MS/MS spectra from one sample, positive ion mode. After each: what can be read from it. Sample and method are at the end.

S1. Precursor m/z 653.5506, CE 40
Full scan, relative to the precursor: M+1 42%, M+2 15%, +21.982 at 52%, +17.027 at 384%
55.0551 56 C4H7+
67.0551 54 C5H7+
69.0708 66 C5H9+
81.0707 51 C6H9+
83.0863 42 C6H11+
88.1128 100
91.0550 59 C7H7+
93.0706 38 C7H9+
95.0863 40 C7H11+
131.0858 54 C10H11+
145.1015 37 C11H13+
293.2265 58
311.2368 97
653.5485 39 C43H73O4+ (precursor)
-> Ion formula probably C43H73O4+. Retention time: 6.8 min.

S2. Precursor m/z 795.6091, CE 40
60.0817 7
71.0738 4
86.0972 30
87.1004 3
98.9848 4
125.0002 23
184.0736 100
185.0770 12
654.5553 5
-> Likely the lipid PC O-38:5 (C46H84NO7P, [M+H]+). What was isolated is the M+1 isotope of that ion. Retention time: 5.9 min.

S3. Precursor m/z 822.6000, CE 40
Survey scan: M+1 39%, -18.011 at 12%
60.0817 6 C3H10N+
67.0551 7 C5H7+
69.0708 5 C5H9+
79.0551 5 C6H7+
81.0707 7 C6H9+
86.0972 31 C5H12N+
91.0550 7 C7H7+
93.0706 5 C7H9+
95.0863 6 C7H11+
98.9848 3
125.0003 20 C2H6O4P+
184.0737 100 C5H15NO4P+
395.3524 8
681.5832 14
-> Ion formula probably C47H85NO8P+. Retention time: 6.6 min.

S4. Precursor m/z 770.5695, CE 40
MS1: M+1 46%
55.0551 11 C4H7+
57.0708 36 C4H9+
67.0551 26 C5H7+
69.0707 12 C5H9+
71.0864 21 C5H11+
79.0550 24 C6H7+
81.0707 27 C6H9+
85.1020 11 C6H13+
91.0549 16 C7H7+
93.0706 26 C7H9+
95.0862 26 C7H11+
107.0861 11 C8H11+
341.3051 47
629.5511 100
-> Ion formula C43H81NO8P+; adduct and structure open. Class: Glycerophospholipids. Retention time: 6.4 min.

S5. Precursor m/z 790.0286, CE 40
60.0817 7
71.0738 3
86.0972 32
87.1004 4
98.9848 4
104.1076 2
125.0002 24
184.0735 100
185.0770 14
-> By mass alone: 86.0972 C5H12N+, 60.0817 C3H10N+. No formula scored well. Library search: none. The spectrum may be mixed. Retention time: 6.3 min.

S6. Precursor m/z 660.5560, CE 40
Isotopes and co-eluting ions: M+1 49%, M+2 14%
55.0551 30 C4H7+
67.0551 43 C5H7+
69.0707 33 C5H9+
79.0550 29 C6H7+
81.0706 41 C6H9+
83.0862 21 C6H11+
91.0549 30 C7H7+
93.0706 26 C7H9+
95.0863 33 C7H11+
105.0705 22 C8H9+
119.0859 20 C9H11+
203.1796 17
287.2372 18
339.2896 100
-> Ion formula C41H74NO5+; adduct and structure open. Class: Glycerolipids. Retention time: 6.4 min.

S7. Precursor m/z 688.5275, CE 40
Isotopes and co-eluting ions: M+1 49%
55.0551 22 C4H7+
57.0708 12 C4H9+
67.0551 23 C5H7+
69.0707 31 C5H9+
79.0551 11 C6H7+
81.0707 21 C6H9+
83.0863 18 C6H11+
93.0706 11 C7H9+
95.0862 21 C7H11+
121.1015 11 C9H13+
311.2583 35
325.2742 100
339.2898 35
364.2618 22 C22H36O4+•
-> Ion formula C38H75NO7P+; adduct and structure open. Retention time: 5.9 min.

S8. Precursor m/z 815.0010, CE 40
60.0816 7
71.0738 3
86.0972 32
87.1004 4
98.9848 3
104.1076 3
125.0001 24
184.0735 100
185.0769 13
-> By mass alone: 86.0972 C5H12N+, 60.0816 C3H10N+. No formula scored well. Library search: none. The spectrum may be mixed. Retention time: 6.9 min.

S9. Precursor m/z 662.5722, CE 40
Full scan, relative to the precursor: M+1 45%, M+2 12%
57.0708 39 C4H9+
67.0551 31 C5H7+
71.0864 24 C5H11+
79.0551 20 C6H7+
81.0707 29 C6H9+
91.0550 37 C7H7+
95.0862 28 C7H11+
105.0705 25 C8H9+
119.0861 17 C9H11+
203.1798 18 C15H23+
269.2271 17 C20H29+
287.2368 19
341.3054 100
361.2740 20
-> Ion formula probably C41H76NO5+. Retention time: 7.0 min.

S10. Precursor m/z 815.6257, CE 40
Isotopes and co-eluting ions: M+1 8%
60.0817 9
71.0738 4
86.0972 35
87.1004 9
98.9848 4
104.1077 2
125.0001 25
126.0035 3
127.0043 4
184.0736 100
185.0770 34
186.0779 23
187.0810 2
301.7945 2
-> By mass alone: 86.0972 C5H12N+, 60.0817 C3H10N+. No formula scored well. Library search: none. Retention time: 5.8 min.

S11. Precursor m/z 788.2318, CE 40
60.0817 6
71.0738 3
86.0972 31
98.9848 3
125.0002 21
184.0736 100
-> By mass alone: 86.0972 C5H12N+, 60.0817 C3H10N+. No formula scored well. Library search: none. The spectrum may be mixed. Retention time: 6.3 min.

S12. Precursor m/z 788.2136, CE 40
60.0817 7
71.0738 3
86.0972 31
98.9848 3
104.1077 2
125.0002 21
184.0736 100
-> By mass alone: 86.0972 C5H12N+, 60.0817 C3H10N+. No formula scored well. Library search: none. The spectrum may be mixed. Retention time: 6.3 min.

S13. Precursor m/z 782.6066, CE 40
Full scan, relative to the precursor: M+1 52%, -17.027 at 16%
55.0551 13 C4H7+
67.0551 28 C5H7+
69.0708 11 C5H9+
79.0551 17 C6H7+
81.0707 25 C6H9+
83.0863 6 C6H11+
91.0550 10 C7H7+
93.0706 16 C7H9+
95.0862 19 C7H11+
107.0861 8 C8H11+
109.1017 6 C8H13+
294.3160 8
391.3211 100
392.2927 27
-> Ion formula C45H85NO7P+; adduct and structure open. Retention time: 7.2 min.

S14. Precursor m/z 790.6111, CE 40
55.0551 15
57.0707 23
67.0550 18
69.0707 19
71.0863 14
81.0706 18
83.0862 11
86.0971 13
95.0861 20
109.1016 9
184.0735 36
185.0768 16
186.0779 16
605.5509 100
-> By mass alone: 109.1016 C8H13+, 95.0861 C7H11+, 86.0971 C5H12N+, 83.0862 C6H11+, 81.0706 C6H9+, 71.0863 C5H11+, 69.0707 C5H9+, 67.0550 C5H7+, 57.0707 C4H9+, 55.0551 C4H7+. No formula scored well. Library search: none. The spectrum may be mixed. Retention time: 5.7 min.

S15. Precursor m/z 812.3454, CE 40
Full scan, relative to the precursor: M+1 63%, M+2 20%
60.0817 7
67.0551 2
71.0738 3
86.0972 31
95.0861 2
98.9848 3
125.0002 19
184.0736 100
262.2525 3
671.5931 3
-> By mass alone: 86.0972 C5H12N+, 60.0817 C3H10N+. No formula scored well. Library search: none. Retention time: 6.9 min.

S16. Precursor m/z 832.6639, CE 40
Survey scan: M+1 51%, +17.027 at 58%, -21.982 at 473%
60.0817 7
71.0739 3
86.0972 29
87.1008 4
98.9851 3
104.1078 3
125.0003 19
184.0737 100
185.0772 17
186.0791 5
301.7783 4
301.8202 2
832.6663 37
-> By mass alone: 86.0972 C5H12N+, 60.0817 C3H10N+. No formula scored well. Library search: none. Retention time: 7.2 min.

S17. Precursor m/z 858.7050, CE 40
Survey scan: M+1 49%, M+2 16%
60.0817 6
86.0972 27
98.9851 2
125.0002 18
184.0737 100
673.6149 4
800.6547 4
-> By mass alone: 86.0972 C5H12N+, 60.0817 C3H10N+. No formula scored well. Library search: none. Retention time: 6.8 min.

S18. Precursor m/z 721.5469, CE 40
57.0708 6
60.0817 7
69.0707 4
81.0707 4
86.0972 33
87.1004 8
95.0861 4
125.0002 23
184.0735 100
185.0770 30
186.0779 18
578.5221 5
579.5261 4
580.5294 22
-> By mass alone: 86.0972 C5H12N+, 60.0817 C3H10N+, 57.0708 C4H9+. No formula scored well. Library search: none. The spectrum may be mixed. Retention time: 5.9 min.

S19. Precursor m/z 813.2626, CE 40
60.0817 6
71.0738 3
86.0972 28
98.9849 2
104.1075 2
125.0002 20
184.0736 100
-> By mass alone: 86.0972 C5H12N+, 60.0817 C3H10N+. No formula scored well. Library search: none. The spectrum may be mixed. Retention time: 6.8 min.

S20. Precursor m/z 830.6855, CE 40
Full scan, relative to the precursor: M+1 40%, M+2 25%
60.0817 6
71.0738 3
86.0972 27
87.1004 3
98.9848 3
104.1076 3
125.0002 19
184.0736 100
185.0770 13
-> By mass alone: 86.0972 C5H12N+, 60.0817 C3H10N+. No formula scored well. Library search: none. Retention time: 6.7 min.

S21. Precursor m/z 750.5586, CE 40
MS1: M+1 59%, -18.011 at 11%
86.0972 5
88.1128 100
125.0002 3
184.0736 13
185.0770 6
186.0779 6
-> By mass alone: 88.1128 C5H14N+, 86.0972 C5H12N+. No formula scored well. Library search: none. Retention time: 6.0 min.

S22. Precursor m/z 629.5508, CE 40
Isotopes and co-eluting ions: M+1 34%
55.0551 19 C4H7+
57.0708 59 C4H9+
67.0551 50 C5H7+
69.0707 19 C5H9+
71.0864 38 C5H11+
79.0550 42 C6H7+
81.0707 46 C6H9+
85.1019 19 C6H13+
91.0549 28 C7H7+
93.0706 45 C7H9+
95.0862 46 C7H11+
107.0860 20 C8H11+
341.3052 100
629.5511 71 C41H73O4+ (precursor)
-> Ion formula probably C41H73O4+. Retention time: 6.4 min.

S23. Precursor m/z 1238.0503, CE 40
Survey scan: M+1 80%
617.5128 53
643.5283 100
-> Ion formula probably C78H141O10+. This ion alone may not settle the call. Some main peaks are unassigned, so the spectrum may be mixed. Retention time: 7.1 min.

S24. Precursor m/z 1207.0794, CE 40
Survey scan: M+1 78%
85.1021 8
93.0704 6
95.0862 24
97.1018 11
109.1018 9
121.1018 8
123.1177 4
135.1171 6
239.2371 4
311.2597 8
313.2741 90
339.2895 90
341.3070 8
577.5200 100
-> Ion formula C74H144NO10+; adduct and structure open. This ion alone may not settle the call. Retention time: 7.1 min.

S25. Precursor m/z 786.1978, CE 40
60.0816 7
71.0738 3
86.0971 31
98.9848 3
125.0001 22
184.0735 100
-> By mass alone: 86.0971 C5H12N+, 60.0816 C3H10N+. No formula scored well. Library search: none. The spectrum may be mixed. Retention time: 5.7 min.

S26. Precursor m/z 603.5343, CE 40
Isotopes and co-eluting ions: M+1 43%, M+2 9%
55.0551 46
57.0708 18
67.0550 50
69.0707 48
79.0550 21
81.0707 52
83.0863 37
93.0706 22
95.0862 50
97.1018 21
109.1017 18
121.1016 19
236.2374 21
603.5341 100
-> By mass alone: 121.1016 C9H13+, 109.1017 C8H13+, 97.1018 C7H13+, 95.0862 C7H11+, 93.0706 C7H9+, 83.0863 C6H11+, 81.0707 C6H9+, 79.0550 C6H7+, 69.0707 C5H9+, 67.0550 C5H7+, 57.0708 C4H9+, 55.0551 C4H7+. No formula scored well. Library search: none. Retention time: 7.1 min.

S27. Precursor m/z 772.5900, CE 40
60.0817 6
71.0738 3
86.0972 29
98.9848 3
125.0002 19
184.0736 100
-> By mass alone: 86.0972 C5H12N+, 60.0817 C3H10N+. No formula scored well. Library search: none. The spectrum may be mixed. Retention time: 6.6 min.

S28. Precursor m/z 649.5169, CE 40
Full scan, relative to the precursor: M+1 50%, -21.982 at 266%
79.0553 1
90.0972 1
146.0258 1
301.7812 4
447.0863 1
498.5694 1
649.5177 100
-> Ion formula C41H70NaO4+; adduct and structure open. This ion alone may not settle the call. Retention time: 6.7 min.

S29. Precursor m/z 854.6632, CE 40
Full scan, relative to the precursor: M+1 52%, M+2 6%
60.0817 7 C3H10N+
71.0738 3
86.0972 30 C5H12N+
98.9847 3
104.1077 2
125.0002 21 C2H6O4P+
184.0736 100 C5H15NO4P+
-> Ion formula probably C49H93NO8P+. Retention time: 6.8 min.

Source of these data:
Organism: Homo sapiens
MS platform: Thermo Q Exactive HF hybrid Orbitrap
Time: 4 days
Treatment: mock infection (DMEM only)
Material: A549 cells
Strain: A549
Data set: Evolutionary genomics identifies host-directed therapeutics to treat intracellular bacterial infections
